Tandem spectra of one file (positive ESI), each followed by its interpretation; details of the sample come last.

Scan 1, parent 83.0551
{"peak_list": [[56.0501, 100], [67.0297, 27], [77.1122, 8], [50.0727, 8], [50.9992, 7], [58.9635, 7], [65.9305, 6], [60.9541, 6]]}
No confident match or formula. Retention 10.7 min.

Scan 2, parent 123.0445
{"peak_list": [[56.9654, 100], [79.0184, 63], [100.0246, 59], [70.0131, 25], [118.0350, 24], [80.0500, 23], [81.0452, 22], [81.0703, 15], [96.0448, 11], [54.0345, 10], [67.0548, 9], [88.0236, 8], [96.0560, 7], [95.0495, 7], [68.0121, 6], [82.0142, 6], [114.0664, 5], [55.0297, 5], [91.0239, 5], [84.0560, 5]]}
By mass alone: 95.0495 C6H7O+, 81.0452 C4H5N2+, 79.0184 C5H3O+, 67.0548 C5H7+, 54.0345 C3H4N+. Retention 6.0 min.

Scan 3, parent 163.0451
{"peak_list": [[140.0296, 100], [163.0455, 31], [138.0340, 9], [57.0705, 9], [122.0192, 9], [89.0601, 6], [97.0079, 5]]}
Unassigned. Retention 4.8 min.

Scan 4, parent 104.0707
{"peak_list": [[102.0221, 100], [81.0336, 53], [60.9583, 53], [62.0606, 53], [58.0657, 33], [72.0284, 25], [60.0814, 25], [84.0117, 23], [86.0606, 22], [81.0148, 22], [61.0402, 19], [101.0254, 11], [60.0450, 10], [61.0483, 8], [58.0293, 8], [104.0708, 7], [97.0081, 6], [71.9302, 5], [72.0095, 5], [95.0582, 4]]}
Composition C4H10NO2+; not identified further. Some main peaks are unassigned, so the spectrum may be mixed. Retention 7.3 min.

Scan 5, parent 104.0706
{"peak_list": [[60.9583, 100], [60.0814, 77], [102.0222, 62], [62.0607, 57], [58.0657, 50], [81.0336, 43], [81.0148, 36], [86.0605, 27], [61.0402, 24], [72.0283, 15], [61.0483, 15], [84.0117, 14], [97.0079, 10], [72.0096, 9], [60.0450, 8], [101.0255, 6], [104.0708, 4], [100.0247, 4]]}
Composition C4H10NO2+; not identified further. Retention 5.0 min.

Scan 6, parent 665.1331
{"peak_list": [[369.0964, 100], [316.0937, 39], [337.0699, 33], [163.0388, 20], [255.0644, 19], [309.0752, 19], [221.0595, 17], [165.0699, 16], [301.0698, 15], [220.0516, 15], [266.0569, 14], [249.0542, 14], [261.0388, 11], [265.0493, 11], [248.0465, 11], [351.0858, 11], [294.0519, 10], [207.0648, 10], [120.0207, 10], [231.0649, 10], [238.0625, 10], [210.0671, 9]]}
Unknown. Retention 7.5 min.

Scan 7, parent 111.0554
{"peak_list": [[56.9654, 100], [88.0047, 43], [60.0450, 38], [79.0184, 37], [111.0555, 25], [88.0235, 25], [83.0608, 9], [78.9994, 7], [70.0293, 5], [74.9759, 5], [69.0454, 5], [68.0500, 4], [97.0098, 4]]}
Composition C5H7N2O+; not identified further. A better scan would help confirm this. Some main peaks are unassigned, so the spectrum may be mixed. Retention 5.3 min.

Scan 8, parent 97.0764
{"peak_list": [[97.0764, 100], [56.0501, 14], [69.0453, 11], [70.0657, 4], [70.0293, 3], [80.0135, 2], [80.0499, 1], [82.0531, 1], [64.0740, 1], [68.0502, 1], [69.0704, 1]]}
Losses from the precursor: NH3 to 80.0499, HCN to 70.0657, C2H4 to 69.0453. By mass alone: 80.0499 C5H6N+, 70.0657 C4H8N+, 69.0704 C5H9+, 69.0453 C3H5N2+, 68.0502 C4H6N+, 56.0501 C3H6N+. Retention 8.6 min.

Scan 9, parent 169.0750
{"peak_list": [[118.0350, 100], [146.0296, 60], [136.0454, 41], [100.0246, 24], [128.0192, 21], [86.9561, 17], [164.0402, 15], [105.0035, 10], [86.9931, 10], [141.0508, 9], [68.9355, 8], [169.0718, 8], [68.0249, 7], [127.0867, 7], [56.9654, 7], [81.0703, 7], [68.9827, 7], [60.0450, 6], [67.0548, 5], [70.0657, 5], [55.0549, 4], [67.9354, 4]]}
By mass alone: 67.0548 C5H7+, 60.0450 C2H6NO+. Retention 11.1 min.

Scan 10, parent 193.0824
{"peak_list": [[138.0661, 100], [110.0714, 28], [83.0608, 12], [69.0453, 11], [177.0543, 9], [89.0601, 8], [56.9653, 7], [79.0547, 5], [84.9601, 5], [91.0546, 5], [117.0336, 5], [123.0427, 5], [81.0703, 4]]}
Ranked ion formulas (unconfirmed): C7H9N6O+ (score 0.20, explains 71%). By mass alone: 138.0661 C6H8N3O+, 110.0714 C5H8N3+, 89.0601 C4H9O2+, 83.0608 C4H7N2+, 79.0547 C6H7+, 69.0453 C3H5N2+. Retention 7.0 min.

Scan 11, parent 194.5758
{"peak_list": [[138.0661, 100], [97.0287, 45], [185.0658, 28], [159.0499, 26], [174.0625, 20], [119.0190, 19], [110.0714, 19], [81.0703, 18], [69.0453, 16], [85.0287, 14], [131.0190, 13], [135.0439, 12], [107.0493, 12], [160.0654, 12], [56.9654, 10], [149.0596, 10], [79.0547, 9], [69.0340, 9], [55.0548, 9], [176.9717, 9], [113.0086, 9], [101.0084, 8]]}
No confident match or formula. Retention 5.3 min.

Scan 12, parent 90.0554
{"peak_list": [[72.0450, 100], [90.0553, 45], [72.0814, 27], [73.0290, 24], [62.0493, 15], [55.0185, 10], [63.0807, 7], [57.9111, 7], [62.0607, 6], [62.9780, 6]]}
Likely formula C3H7NO2 ([M+H]+, ion C3H8NO2+). Estimated probability 0.72. Retention 9.9 min.
Fragment ions: 90.0553 C3H8NO2+ (precursor) | 73.0290 C3H5O2+ (loss of NH3) | 72.0450 C3H6NO+ (loss of H2O) | 62.0607 C2H8NO+ (loss of CO) | 55.0185 C3H3O+ (loss of H2O + NH3)
Chance of each structure for C3H7NO2 [M+H]+: 0.10 Alanine, CC(N)C(=O)O | 0.06 1-amino-1-hydroxypropan-2-one, CC(=O)C(N)O | 0.03 Lactamide, CC(O)C(N)=O | 0.81 none of these

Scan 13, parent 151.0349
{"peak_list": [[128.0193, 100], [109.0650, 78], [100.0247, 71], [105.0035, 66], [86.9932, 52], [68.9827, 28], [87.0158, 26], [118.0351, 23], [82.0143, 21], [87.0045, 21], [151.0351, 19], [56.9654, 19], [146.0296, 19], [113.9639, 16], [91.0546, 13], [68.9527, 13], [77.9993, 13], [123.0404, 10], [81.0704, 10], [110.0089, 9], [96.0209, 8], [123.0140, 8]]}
Losses from the precursor: CO to 123.0404. Retention 9.9 min.

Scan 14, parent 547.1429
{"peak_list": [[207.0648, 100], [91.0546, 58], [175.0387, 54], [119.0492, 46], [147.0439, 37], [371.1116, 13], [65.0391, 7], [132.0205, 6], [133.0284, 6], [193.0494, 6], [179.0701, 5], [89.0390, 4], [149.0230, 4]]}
Likely formula C26H26O13 ([M+H]+, ion C26H27O13+). Estimated probability 0.77. Retention 7.5 min.
Fragment ions: 207.0648 C11H11O4+ | 193.0494 C10H9O4+ | 179.0701 C10H11O3+ | 175.0387 C10H7O3+ | 149.0230 C8H5O3+ | 147.0439 C9H7O2+ | 133.0284 C8H5O2+ | 119.0492 C8H7O+ | 91.0546 C7H7+ | 89.0390 C7H5+ | 65.0391 C5H5+

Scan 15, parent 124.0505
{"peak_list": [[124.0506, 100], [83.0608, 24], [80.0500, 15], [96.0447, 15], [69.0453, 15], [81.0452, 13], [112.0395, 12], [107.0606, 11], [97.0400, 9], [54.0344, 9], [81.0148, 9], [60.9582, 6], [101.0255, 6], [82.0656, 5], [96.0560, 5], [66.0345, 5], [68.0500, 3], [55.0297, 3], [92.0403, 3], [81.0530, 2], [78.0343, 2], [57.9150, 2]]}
Tentative composition C5H6N3O+. The call may need more than this one scan. Retention 8.6 min.

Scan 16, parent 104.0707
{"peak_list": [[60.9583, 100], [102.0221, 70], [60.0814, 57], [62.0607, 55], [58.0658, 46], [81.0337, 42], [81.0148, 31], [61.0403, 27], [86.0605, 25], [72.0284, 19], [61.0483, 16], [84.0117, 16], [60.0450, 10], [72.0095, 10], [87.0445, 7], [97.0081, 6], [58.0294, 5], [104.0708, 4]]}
Composition C4H10NO2+; not identified further. Retention 5.4 min.

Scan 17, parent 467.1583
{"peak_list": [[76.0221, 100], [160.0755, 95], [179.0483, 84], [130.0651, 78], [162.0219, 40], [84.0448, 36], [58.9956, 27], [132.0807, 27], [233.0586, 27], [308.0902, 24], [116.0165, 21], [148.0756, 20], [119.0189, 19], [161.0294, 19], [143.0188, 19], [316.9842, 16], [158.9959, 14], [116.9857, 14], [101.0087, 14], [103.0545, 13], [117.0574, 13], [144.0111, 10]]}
[M+H]+ of C20H26N4O7S; a weak lead is gammaGluCys(4MeOI3M)Gly, COc1cccc2[nH]cc(CSCC(NC(=O)CCC(N)C(=O)O)C(=O)NCC(=O)O)c12 or something close to it. Likely class: Carboxylic acids and derivatives. Estimated probability 0.52. Retention 7.1 min.
Fragment ions: 308.0902 C15H16O7+• | 162.0219 C5H8NO3S+ | 161.0294 C9H7NS+• | 160.0755 C10H10NO+ | 158.9959 C2H7O6S+ | 148.0756 C9H10NO+ | 144.0111 C5H6NO2S+ | 143.0188 C2H7O7+ | 132.0807 C9H10N+ | 130.0651 C9H8N+ | 117.0574 C8H7N+• | 116.0165 C4H6NOS+ | 103.0545 C8H7+ | 84.0448 C4H6NO+ | 76.0221 C2H6NS+ | 58.9956 C2H3S+
Chance of each structure for C20H26N4O7S [M+H]+: 0.52 gammaGluCys(4MeOI3M)Gly, COc1cccc2[nH]cc(CSCC(NC(=O)CCC(N)C(=O)O)C(=O)NCC(=O)O)c12 | 0.48 none of these

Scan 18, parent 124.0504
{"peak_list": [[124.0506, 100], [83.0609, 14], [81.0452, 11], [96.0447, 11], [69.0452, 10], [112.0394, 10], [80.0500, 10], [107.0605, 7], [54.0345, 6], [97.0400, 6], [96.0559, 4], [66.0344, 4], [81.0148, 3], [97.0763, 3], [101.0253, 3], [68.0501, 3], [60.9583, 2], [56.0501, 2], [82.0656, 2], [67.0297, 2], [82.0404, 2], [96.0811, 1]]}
Tentative composition C5H6N3O+. The call may need more than this one scan. Retention 5.3 min.

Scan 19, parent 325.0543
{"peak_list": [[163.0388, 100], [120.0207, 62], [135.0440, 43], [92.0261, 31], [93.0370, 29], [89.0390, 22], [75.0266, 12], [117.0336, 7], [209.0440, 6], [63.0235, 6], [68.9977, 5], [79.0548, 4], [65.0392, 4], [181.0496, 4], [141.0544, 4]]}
Likely formula C14H12O9 ([M+H]+, ion C14H13O9+). Estimated probability 0.78. Retention 6.7 min.
Fragment ions: 181.0496 C9H9O4+ (loss of C5H4O5) | 163.0388 C9H7O3+ (loss of C5H6O6) | 141.0544 C7H9O3+ (loss of C7H4O6) | 135.0440 C8H7O2+ (loss of C6H6O7) | 120.0207 C7H4O2+• | 117.0336 C8H5O+ | 92.0261 C6H4O+• | 89.0390 C7H5+ | 79.0548 C6H7+ | 68.9977 C3HO2+ | 65.0392 C5H5+ | 63.0235 C5H3+

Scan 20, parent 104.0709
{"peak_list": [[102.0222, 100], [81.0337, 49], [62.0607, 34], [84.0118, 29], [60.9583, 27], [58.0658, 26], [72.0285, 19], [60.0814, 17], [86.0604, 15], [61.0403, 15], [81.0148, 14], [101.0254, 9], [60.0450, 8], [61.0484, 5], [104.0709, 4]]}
Composition C4H10NO2+; not identified further. Some main peaks are unassigned, so the spectrum may be mixed. Retention 8.6 min.

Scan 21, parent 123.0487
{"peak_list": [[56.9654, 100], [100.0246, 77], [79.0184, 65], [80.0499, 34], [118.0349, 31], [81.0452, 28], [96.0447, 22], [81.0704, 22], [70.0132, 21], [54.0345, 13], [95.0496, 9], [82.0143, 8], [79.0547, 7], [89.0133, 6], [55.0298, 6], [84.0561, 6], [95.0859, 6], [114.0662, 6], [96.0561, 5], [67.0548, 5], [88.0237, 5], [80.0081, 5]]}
No annotation. Retention 5.4 min.

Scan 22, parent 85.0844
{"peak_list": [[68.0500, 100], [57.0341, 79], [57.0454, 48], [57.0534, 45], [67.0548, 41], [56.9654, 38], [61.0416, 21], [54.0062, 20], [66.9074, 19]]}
Losses from the precursor: C2H4 to 57.0534. Retention 5.3 min.

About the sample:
Source: Arabidopsis thaliana
Mass spectrometer: Q Exactive
Study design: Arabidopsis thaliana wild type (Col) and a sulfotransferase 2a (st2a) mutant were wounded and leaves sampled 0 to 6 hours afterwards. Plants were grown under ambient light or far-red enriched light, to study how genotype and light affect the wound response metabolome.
Time: 0 h after wounding
Material: leaves
Treatment: wounding
Genotype: wild type (Col)
Extract: methanol-water (1:1)
Method: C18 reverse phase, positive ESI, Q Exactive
Setting: ambient light
Project: Athaliana WT mutant 0-6h positive mode
MassIVE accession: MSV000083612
